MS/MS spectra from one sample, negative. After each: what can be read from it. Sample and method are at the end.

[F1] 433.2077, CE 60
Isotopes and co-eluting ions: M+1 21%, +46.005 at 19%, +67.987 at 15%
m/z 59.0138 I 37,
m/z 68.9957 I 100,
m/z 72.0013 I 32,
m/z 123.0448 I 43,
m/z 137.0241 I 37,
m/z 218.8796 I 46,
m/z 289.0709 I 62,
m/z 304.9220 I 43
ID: Ion formula probably C20H33O10-. This ion alone may not settle the call. Some main peaks are unassigned, so the spectrum may be mixed. Eluted at 6.7 min.

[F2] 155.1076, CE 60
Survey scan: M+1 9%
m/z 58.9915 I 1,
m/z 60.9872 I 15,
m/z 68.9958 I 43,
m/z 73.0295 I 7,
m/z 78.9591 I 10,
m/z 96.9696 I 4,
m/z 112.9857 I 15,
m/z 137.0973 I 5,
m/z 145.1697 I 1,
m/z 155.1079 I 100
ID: Ion C9H15O2-, likely [M-H]- of C9H16O2; structure open. Eluted at 6.7 min.

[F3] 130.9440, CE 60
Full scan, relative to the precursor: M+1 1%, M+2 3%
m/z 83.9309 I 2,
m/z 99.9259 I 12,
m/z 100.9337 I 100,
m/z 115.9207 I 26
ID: Reads as inorganic or metal-containing ion. Eluted at 6.7 min.

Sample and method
Acquired on: Thermo Q Exactive Orbitrap
Preparation in this study: Freeze-dried leaf powder extracted with cold 80% ethanol, sonicated, dried and reconstituted in 50% methanol; UHPLC BEH C18 with water/methanol 0.1% formic acid gradient, Q Exactive Orbitrap, positive and negative modes.
Sample: method: negative mode; run type: pooled QC; chromatography: Reversed phase; ACQUITY UPLC BEH C18 (100 x 2.1mm,1.7um); material: Plant
Data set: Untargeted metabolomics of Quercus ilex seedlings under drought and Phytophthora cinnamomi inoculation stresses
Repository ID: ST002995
